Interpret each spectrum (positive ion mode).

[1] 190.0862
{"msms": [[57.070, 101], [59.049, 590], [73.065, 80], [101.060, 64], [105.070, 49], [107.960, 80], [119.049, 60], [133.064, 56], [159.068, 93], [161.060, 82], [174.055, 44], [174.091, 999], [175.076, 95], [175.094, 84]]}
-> Best ion formula, uncertain: C11H12NO2+. Retention 9.3 min.

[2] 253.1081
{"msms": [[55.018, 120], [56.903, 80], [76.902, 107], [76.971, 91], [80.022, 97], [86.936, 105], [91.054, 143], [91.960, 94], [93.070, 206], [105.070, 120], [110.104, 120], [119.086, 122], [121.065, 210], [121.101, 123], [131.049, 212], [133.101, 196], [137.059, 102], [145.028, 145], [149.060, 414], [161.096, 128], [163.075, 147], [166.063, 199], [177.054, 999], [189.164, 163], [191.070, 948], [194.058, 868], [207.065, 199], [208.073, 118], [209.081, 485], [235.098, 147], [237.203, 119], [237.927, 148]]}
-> Likely formula C13H16O5 ([M+H]+, ion C13H17O5+). Retention 9.3 min.
Chance of each structure for C13H16O5 [M+H]+: COc1cc(C=CC=O)cc(OC)c1OCCO (in silico) (12%) | other (88%)
Peak formulas, by exact mass: 55.018 C3H3O+ loss of C10H14O4 | 91.054 C7H7+ loss of C6H10O5 | 93.070 C7H9+ loss of C6H8O5 | 105.070 C8H9+ loss of C5H8O5 | 119.086 C9H11+ loss of C4H6O5 | 121.065 C8H9O+ loss of C5H8O4 | 121.101 C9H13+ loss of C4H4O5 | 131.049 C9H7O+ loss of C4H10O4 | 133.101 C10H13+ loss of C3H4O5 | 137.059 C8H9O2+ loss of C5H8O3 | 149.060 C9H9O2+ loss of C4H8O3 | 161.096 C11H13O+ loss of C2H4O4 | 163.075 C10H11O2+ loss of C3H6O3 | 166.063 C9H10O3+• | 177.054 C10H9O3+ loss of C3H8O2 | 191.070 C11H11O3+ loss of C2H6O2 | 207.065 C11H11O4+ loss of C2H6O | 208.073 C11H12O4+• | 209.081 C11H13O4+ loss of C2H4O

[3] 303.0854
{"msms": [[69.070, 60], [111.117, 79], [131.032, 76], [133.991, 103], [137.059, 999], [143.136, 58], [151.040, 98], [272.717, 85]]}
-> Best ion formula, uncertain: C16H15O6+. Retention 9.3 min.
Chance of each structure for C16H14O6 [M+H]+: ferreirin, COc1ccc(C2COc3cc(O)cc(O)c3C2=O)c(O)c1 (16%) | 2,3',6-Trihydroxy-4'-methoxybenzylcoumaranone, COc1ccc(CC2(O)Oc3cc(O)ccc3C2=O)cc1O (6%) | secundiflorol H, COc1ccc(C2COc3cc(O)cc(O)c3C2=O)cc1O (3%) | other (75%)
Peak formulas, by exact mass: 69.070 C5H9+ | 137.059 C8H9O2+ loss of C8H6O4 | 151.040 C8H7O3+ loss of C8H8O3

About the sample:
The study covers: Aspergillaceae sp., Meruliaceae sp.
Acquired on: Q Exactive Plus
Study design: Thirty wood species were naturally inoculated, wetted and held at high humidity to study microbial growth. Ethanol swab extracts of the microbial growth (SE) and methanol/water extracts of unwetted wood shavings (WS) were analysed by LC-MS/MS to relate wood chemistry to microbial growth.
Material: unwetted wood shavings
Extract: 50/50 methanol/water
Title: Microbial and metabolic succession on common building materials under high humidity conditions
